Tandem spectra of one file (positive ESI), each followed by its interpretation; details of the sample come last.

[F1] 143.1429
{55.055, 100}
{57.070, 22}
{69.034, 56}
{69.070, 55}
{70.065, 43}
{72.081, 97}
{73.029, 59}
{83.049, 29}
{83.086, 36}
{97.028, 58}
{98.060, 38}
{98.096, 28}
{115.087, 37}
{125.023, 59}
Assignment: Fragments with one fitting formula: 98.096 C6H12N+, 83.086 C6H11+, 72.081 C4H10N+, 70.065 C4H8N+, 69.070 C5H9+, 57.070 C4H9+, 55.055 C4H7+. No confident formula. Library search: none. Retention time: 0.1 min.

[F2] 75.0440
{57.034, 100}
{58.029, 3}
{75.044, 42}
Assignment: Likely formula C3H6O2 ([M+H]+, ion C3H7O2+). Retention time: 0.1 min.
Possible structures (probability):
0.12 propionate, CCC(=O)O as [M+H]+
0.12 Reuterin, O=CCCO as [M+H]+
0.11 Hydroxyacetone, CC(=O)CO as [M+H]+
0.05 Glycerol, OCC(O)CO as [M+H-H2O]+
0.60 none of these
Peaks:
m/z 75.044 C3H7O2+ precursor
m/z 57.034 C3H5O+ (H2O lost)

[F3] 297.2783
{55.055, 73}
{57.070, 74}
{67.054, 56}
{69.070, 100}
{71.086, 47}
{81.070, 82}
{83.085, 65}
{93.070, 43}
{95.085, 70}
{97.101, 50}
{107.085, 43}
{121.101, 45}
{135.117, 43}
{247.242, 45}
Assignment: Tentatively the lipid FA 18:1 methyl ester (C19H36O2, [M+H]+). Retention time: 0.1 min.
Peaks:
m/z 247.242 C18H31+ (CH6O2 lost)
m/z 135.117 C10H15+ (C9H22O2 lost)
m/z 121.101 C9H13+ (C10H24O2 lost)
m/z 107.085 C8H11+ (C11H26O2 lost)
m/z 97.101 C7H13+
m/z 95.085 C7H11+
m/z 93.070 C7H9+
m/z 83.085 C6H11+
m/z 81.070 C6H9+
m/z 71.086 C5H11+
m/z 69.070 C5H9+
m/z 67.054 C5H7+
m/z 57.070 C4H9+
m/z 55.055 C4H7+

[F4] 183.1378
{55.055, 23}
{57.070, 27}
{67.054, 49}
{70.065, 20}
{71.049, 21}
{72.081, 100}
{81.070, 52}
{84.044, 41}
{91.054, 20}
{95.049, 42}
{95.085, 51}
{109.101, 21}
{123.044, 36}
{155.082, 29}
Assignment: Fragments with one fitting formula: 109.101 C8H13+, 95.085 C7H11+, 95.049 C6H7O+, 81.070 C6H9+, 71.049 C4H7O+, 67.054 C5H7+, 57.070 C4H9+, 55.055 C4H7+. No confident formula. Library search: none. Retention time: 0.1 min.

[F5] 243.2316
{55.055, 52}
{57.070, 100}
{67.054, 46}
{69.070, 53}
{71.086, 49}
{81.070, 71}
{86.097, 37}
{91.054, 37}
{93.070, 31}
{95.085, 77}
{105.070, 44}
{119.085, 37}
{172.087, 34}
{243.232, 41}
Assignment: Fragments with one fitting formula: 71.086 C5H11+, 69.070 C5H9+, 57.070 C4H9+, 55.055 C4H7+. No confident formula. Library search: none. Retention time: 0.1 min.

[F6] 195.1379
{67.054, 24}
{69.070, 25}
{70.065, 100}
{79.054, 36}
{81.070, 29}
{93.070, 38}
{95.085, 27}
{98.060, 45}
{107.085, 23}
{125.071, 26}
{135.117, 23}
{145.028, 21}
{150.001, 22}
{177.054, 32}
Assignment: Neutral losses: C2H4O2 to 135.117. Fragments with one fitting formula: 135.117 C10H15+, 125.071 C6H9N2O+, 107.085 C8H11+, 95.085 C7H11+, 93.070 C7H9+, 81.070 C6H9+, 79.054 C6H7+, 69.070 C5H9+, 67.054 C5H7+. No confident formula. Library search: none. Retention time: 0.1 min.

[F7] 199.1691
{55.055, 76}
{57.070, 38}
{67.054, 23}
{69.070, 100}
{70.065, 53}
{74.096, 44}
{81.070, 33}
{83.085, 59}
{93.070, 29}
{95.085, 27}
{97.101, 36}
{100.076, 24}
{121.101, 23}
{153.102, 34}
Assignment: Fragments with one fitting formula: 97.101 C7H13+, 95.085 C7H11+, 83.085 C6H11+, 81.070 C6H9+, 69.070 C5H9+, 67.054 C5H7+, 57.070 C4H9+, 55.055 C4H7+. No confident formula. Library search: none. Retention time: 0.2 min.

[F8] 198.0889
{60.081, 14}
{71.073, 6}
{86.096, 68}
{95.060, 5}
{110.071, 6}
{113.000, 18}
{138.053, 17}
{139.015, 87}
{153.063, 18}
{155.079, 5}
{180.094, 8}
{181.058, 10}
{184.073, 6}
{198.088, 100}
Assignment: Composition C6H17NO4P+; not identified further. Retention time: 0.3 min.
Possible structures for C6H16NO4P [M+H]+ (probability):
0.30 2-[hydroxy(methoxy)phosphoryl]oxyethyl-trimethylazanium, COP(=O)([O-])OCC[N+](C)(C)C
0.70 none of these
Peaks:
m/z 198.088 C6H17NO4P+ precursor
m/z 184.073 C5H15NO4P+ (CH2 lost)
m/z 139.015 C3H8O4P+ (C3H9N lost)
m/z 113.000 CH6O4P+ (C5H11N lost)
m/z 86.096 C5H12N+ (CH5O4P lost)
m/z 60.081 C3H10N+ (C3H7O4P lost)

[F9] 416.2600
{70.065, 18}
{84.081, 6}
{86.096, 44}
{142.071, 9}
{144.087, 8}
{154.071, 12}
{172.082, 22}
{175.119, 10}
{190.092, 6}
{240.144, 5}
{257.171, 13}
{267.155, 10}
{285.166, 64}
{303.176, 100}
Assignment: Fragments with one fitting formula: 86.096 C5H12N+, 84.081 C5H10N+, 70.065 C4H8N+. No confident formula. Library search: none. Retention time: 0.4 min.

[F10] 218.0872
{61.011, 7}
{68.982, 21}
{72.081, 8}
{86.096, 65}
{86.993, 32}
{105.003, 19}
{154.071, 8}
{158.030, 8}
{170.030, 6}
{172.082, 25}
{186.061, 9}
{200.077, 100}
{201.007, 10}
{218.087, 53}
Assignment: Neutral losses: H2O to 200.077, CH2O2 to 172.082. No confident formula. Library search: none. Retention time: 0.4 min.

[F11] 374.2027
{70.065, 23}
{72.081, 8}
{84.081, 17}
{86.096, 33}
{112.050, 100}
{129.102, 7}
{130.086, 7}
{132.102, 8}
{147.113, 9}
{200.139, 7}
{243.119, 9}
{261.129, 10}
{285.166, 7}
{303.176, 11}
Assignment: Likely formula C15H27N5O6 ([M+H]+, ion C15H28N5O6+). Class: Polypeptides. A better scan would help confirm this. Retention time: 0.4 min.
Peaks:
m/z 200.139 C9H18N3O2+ (C6H10N2O4 lost)
m/z 147.113 C6H15N2O2+
m/z 132.102 C6H14NO2+
m/z 130.086 C6H12NO2+
m/z 129.102 C6H13N2O+
m/z 112.050 C4H6N3O+
m/z 86.096 C5H12N+
m/z 84.081 C5H10N+
m/z 72.081 C4H10N+
m/z 70.065 C4H8N+

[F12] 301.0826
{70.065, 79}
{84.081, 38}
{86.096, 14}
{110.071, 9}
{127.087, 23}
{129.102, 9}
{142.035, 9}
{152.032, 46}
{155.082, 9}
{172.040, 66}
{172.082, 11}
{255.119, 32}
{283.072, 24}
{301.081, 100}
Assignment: [M+Na]+ of C10H18N2O5S; a weak lead is gamma-Glutamylmethionine, CSCCC(NC(=O)CCC(N)C(=O)O)C(=O)O or something close to it. Class: Carboxylic acids and derivatives. Another ion of the same compound would help confirm this. Retention time: 0.5 min.
Peaks:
m/z 301.081 C10H18N2NaO5S+ precursor
m/z 283.072 C10H16N2NaO4S+ (H2O lost)
m/z 172.040 C5H11NNaO2S+ (C5H7NO3 lost)
m/z 155.082 C7H11N2O2+ (C3H7NaO3S lost)
m/z 152.032 C5H7NNaO3+ (C5H11NO2S lost)
m/z 129.102 C6H13N2O+ (C4H5NaO4S lost)
m/z 127.087 C6H11N2O+ (C4H7NaO4S lost)
m/z 86.096 C5H12N+
m/z 84.081 C5H10N+
m/z 70.065 C4H8N+

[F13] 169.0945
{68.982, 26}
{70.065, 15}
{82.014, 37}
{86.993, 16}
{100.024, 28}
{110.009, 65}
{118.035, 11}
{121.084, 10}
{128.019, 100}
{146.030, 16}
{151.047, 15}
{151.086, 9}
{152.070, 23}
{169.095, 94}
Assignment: Likely magnesium adduct ion: MgC7H15NO2+. Retention time: 0.5 min.

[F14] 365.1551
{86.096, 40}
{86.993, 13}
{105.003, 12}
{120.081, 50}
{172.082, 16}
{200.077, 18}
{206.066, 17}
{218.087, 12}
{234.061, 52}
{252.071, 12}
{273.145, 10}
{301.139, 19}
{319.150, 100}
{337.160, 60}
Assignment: Neutral losses: CO to 337.160, CH2O2 to 319.150, CH2O2 + H2O to 301.139. Fragments with one fitting formula: 120.081 C8H10N+, 86.096 C5H12N+. No confident formula. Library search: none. Retention time: 0.5 min.

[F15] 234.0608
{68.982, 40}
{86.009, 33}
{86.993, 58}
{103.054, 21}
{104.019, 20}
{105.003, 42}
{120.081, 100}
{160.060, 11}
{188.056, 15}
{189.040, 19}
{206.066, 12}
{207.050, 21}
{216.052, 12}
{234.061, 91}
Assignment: Neutral losses: HCN to 207.050, CO to 206.066, CH3NO to 189.040, CH2O2 to 188.056. Fragments with one fitting formula: 160.060 C6H10NO4+. No confident formula. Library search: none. Retention time: 0.5 min.

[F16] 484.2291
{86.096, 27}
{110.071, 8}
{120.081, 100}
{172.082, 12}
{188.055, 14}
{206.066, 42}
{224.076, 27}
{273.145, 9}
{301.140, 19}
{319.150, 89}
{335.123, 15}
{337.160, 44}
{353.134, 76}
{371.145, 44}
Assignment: Fragments with one fitting formula: 120.081 C8H10N+, 110.071 C5H8N3+, 86.096 C5H12N+. Candidate ion formulas, none certain: C22H34N3O9+ 0.11. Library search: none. Retention time: 0.5 min.

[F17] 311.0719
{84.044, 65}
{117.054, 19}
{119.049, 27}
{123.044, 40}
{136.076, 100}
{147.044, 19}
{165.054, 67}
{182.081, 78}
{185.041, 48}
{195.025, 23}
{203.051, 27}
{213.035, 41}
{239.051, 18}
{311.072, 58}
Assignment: Fragments with one fitting formula: 123.044 C7H7O2+, 117.054 C5H9O3+, 84.044 C4H6NO+. No confident formula. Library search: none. Retention time: 0.6 min.

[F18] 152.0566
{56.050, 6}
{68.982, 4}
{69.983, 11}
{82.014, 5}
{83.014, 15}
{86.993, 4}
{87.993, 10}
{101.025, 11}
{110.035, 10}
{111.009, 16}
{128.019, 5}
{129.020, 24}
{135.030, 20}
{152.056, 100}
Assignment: Composition C5H6N5O+; not identified further. Retention time: 0.6 min.

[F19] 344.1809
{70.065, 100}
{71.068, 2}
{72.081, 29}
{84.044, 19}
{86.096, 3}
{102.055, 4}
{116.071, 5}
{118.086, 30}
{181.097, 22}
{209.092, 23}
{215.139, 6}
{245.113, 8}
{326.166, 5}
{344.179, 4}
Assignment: [M+H]+ of C15H25N3O6; a weak lead is Glu-Val-Pro, CC(C)C(NC(=O)C(N)CCC(=O)O)C(=O)N1CCCC1C(=O)O or something close to it. Retention time: 0.6 min.
Possible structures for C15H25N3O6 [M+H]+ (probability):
0.25 Glu-Pro-Val, CC(C)C(NC(=O)C1CCCN1C(=O)C(N)CCC(=O)O)C(=O)O
0.12 Glu-Val-Pro, CC(C)C(NC(=O)C(N)CCC(=O)O)C(=O)N1CCCC1C(=O)O
0.63 none of these
Peaks:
m/z 344.179 C15H26N3O6+ precursor
m/z 245.113 C10H17N2O5+ (C5H9NO lost)
m/z 215.139 C10H19N2O3+ (C5H7NO3 lost)
m/z 209.092 C10H13N2O3+ (C5H13NO3 lost)
m/z 181.097 C9H13N2O2+ (C6H13NO4 lost)
m/z 118.086 C5H12NO2+
m/z 116.071 C5H10NO2+
m/z 84.044 C4H6NO+
m/z 72.081 C4H10N+
m/z 70.065 C4H8N+

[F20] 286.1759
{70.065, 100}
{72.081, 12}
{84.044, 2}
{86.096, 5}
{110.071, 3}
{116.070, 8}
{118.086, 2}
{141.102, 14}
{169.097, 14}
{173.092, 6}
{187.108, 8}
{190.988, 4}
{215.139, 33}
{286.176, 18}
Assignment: [M+H]+ of C13H23N3O4; a weak lead is Ala-Pro-Val, CC(N)C(=O)N1CCCC1C(=O)NC(C(=O)O)C(C)C or something close to it. Retention time: 0.7 min.
Possible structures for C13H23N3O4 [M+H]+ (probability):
0.64 Ala-Pro-Val, CC(N)C(=O)N1CCCC1C(=O)NC(C(=O)O)C(C)C
0.36 none of these
Peaks:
m/z 286.176 C13H24N3O4+ precursor
m/z 215.139 C10H19N2O3+ (C3H5NO lost)
m/z 187.108 C8H15N2O3+ (C5H9NO lost)
m/z 173.092 C7H13N2O3+ (C6H11NO lost)
m/z 169.097 C8H13N2O2+ (C5H11NO2 lost)
m/z 141.102 C7H13N2O+ (C6H11NO3 lost)
m/z 116.070 C5H10NO2+ (C8H14N2O2 lost)
m/z 86.096 C5H12N+
m/z 72.081 C4H10N+
m/z 70.065 C4H8N+

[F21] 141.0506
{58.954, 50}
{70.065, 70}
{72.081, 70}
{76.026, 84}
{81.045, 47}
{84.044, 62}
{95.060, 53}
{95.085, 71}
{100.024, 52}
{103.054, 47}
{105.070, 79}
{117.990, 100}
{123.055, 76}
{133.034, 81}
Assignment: No confident formula. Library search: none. Retention time: 0.7 min.

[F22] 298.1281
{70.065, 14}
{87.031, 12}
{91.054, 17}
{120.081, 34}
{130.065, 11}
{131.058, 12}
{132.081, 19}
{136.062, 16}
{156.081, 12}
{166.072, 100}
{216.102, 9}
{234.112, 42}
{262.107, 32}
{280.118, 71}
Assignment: Likely formula C14H19NO6 ([M+H]+, ion C14H20NO6+). Retention time: 0.7 min.
Possible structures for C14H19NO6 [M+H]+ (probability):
0.17 O=C(O)C(Cc1ccccc1)NCC(=O)C(O)C(O)CO
0.14 O=C(O)C(Cc1ccccc1)NCC1(O)OCC(O)C1O
0.69 none of these
Peaks:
m/z 280.118 C14H18NO5+ (H2O lost)
m/z 262.107 C14H16NO4+ (2 H2O lost)
m/z 234.112 C13H16NO3+ (CH2O2 + H2O lost)
m/z 216.102 C13H14NO2+ (CH6O4 lost)
m/z 156.081 C11H10N+ (C3H10O6 lost)
m/z 132.081 C9H10N+ (C5H10O6 lost)
m/z 130.065 C9H8N+ (C5H12O6 lost)
m/z 120.081 C8H10N+ (C6H10O6 lost)
m/z 91.054 C7H7+
m/z 70.065 C4H8N+

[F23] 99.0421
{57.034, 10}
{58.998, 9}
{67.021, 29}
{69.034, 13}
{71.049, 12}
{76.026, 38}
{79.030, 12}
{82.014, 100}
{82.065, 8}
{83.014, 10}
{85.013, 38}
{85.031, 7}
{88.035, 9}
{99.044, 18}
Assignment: Ion formula probably C5H7O2+. Retention time: 0.7 min.

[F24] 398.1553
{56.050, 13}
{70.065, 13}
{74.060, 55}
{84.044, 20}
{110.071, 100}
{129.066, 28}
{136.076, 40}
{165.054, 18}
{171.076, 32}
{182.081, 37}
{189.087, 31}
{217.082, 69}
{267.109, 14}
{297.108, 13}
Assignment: [M+H]+ of C17H23N3O8; a weak lead is Thr-Asp-Tyr, CC(O)C(N)C(=O)NC(CC(=O)O)C(=O)NC(Cc1ccc(O)cc1)C(=O)O or something close to it. Class: Polypeptides. Retention time: 0.7 min.
Possible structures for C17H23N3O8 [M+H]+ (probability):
0.56 Thr-Asp-Tyr, CC(O)C(N)C(=O)NC(CC(=O)O)C(=O)NC(Cc1ccc(O)cc1)C(=O)O
0.44 none of these
Peaks:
m/z 297.108 C13H17N2O6+ (C4H7NO2 lost)
m/z 217.082 C8H13N2O5+ (C9H11NO3 lost)
m/z 189.087 C7H13N2O4+
m/z 182.081 C9H12NO3+
m/z 171.076 C7H11N2O3+
m/z 165.054 C9H9O3+
m/z 136.076 C8H10NO+
m/z 129.066 C5H9N2O2+
m/z 110.071 C5H8N3+
m/z 84.044 C4H6NO+
m/z 74.060 C3H8NO+
m/z 70.065 C4H8N+
m/z 56.050 C3H6N+

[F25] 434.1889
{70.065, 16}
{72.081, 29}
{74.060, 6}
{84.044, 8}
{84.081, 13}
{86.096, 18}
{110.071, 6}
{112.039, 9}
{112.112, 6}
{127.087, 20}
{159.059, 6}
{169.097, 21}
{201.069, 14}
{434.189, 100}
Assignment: Likely formula C17H31N5O4S2 ([M+H]+, ion C17H32N5O4S2+). A better scan would help confirm this. Retention time: 0.7 min.
Peaks:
m/z 434.189 C17H32N5O4S2+ precursor
m/z 169.097 C8H13N2O2+
m/z 159.059 C6H11N2OS+
m/z 127.087 C6H11N2O+
m/z 112.112 C7H14N+
m/z 112.039 C5H6NO2+
m/z 110.071 C5H8N3+
m/z 86.096 C5H12N+
m/z 84.081 C5H10N+
m/z 84.044 C4H6NO+
m/z 74.060 C3H8NO+
m/z 72.081 C4H10N+
m/z 70.065 C4H8N+

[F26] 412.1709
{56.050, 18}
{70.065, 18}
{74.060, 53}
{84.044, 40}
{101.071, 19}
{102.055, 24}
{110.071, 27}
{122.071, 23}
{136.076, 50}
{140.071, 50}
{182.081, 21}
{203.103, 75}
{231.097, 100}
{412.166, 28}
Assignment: [M+H]+ of C18H25N3O8; a weak lead is Thr-Glu-Tyr, CC(O)C(N)C(=O)NC(CCC(=O)O)C(=O)NC(Cc1ccc(O)cc1)C(=O)O or something close to it. Retention time: 0.8 min.
Possible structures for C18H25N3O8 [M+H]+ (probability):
0.40 Thr-Glu-Tyr, CC(O)C(N)C(=O)NC(CCC(=O)O)C(=O)NC(Cc1ccc(O)cc1)C(=O)O
0.04 Glu-Thr-Tyr, CC(O)C(NC(=O)C(N)CCC(=O)O)C(=O)NC(Cc1ccc(O)cc1)C(=O)O
0.56 none of these
Peaks:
m/z 412.166 C18H26N3O8+ precursor
m/z 231.097 C9H15N2O5+ (C9H11NO3 lost)
m/z 203.103 C8H15N2O4+
m/z 182.081 C9H12NO3+
m/z 140.071 C7H10NO2+
m/z 136.076 C8H10NO+
m/z 122.071 C6H8N3+
m/z 110.071 C5H8N3+
m/z 102.055 C4H8NO2+
m/z 101.071 C4H9N2O+
m/z 84.044 C4H6NO+
m/z 74.060 C3H8NO+
m/z 70.065 C4H8N+
m/z 56.050 C3H6N+

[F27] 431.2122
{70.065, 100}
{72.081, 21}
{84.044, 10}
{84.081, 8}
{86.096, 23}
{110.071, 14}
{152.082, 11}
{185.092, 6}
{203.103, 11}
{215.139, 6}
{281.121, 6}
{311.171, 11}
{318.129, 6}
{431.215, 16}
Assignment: Likely formula C18H30N4O8 ([M+H]+, ion C18H31N4O8+). Retention time: 0.8 min.
Peaks:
m/z 431.215 C18H31N4O8+ precursor
m/z 318.129 C12H20N3O7+ (C6H11NO lost)
m/z 311.171 C14H23N4O4+ (C4H8O4 lost)
m/z 215.139 C10H19N2O3+
m/z 203.103 C8H15N2O4+
m/z 185.092 C8H13N2O3+
m/z 152.082 C7H10N3O+
m/z 110.071 C5H8N3+
m/z 86.096 C5H12N+
m/z 84.081 C5H10N+
m/z 84.044 C4H6NO+
m/z 72.081 C4H10N+
m/z 70.065 C4H8N+

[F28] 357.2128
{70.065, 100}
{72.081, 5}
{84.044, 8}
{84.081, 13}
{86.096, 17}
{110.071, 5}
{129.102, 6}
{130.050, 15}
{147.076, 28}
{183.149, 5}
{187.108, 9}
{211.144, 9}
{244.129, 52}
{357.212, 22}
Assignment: [M+H]+ of C16H28N4O5; a weak lead is Ile-Pro-Gln, CCC(C)C(N)C(=O)N1CCCC1C(=O)NC(CCC(N)=O)C(=O)O or something close to it. Retention time: 0.8 min.
Possible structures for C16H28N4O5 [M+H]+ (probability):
0.24 Leu-Pro-Gln, CC(C)CC(N)C(=O)N1CCCC1C(=O)NC(CCC(N)=O)C(=O)O
0.15 Ile-Pro-Gln, CCC(C)C(N)C(=O)N1CCCC1C(=O)NC(CCC(N)=O)C(=O)O
0.61 none of these
Peaks:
m/z 357.212 C16H29N4O5+ precursor
m/z 244.129 C10H18N3O4+ (C6H11NO lost)
m/z 211.144 C11H19N2O2+ (C5H10N2O3 lost)
m/z 187.108 C8H15N2O3+ (C8H14N2O2 lost)
m/z 183.149 C10H19N2O+ (C6H10N2O4 lost)
m/z 147.076 C5H11N2O3+
m/z 130.050 C5H8NO3+
m/z 129.102 C6H13N2O+
m/z 110.071 C5H8N3+
m/z 86.096 C5H12N+
m/z 84.081 C5H10N+
m/z 84.044 C4H6NO+
m/z 72.081 C4H10N+
m/z 70.065 C4H8N+

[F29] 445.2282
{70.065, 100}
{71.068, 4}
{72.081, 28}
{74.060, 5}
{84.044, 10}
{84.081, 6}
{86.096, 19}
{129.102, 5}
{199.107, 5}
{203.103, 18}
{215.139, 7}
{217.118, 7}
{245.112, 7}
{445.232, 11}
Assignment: Ion formula probably C19H33N4O8+. Retention time: 0.8 min.
Peaks:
m/z 445.232 C19H33N4O8+ precursor
m/z 245.112 C10H17N2O5+
m/z 217.118 C9H17N2O4+
m/z 215.139 C10H19N2O3+
m/z 203.103 C8H15N2O4+
m/z 199.107 C9H15N2O3+
m/z 129.102 C6H13N2O+
m/z 86.096 C5H12N+
m/z 84.081 C5H10N+
m/z 84.044 C4H6NO+
m/z 74.060 C3H8NO+
m/z 72.081 C4H10N+
m/z 70.065 C4H8N+

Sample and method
Sample origin: Mus musculus
Instrument: Q Exactive
Time: 89 days post infection
Method: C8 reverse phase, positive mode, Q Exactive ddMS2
Treatment: uninfected control
Material: small intestine contents
Study: Mice GIMap Small-Intestine Positive
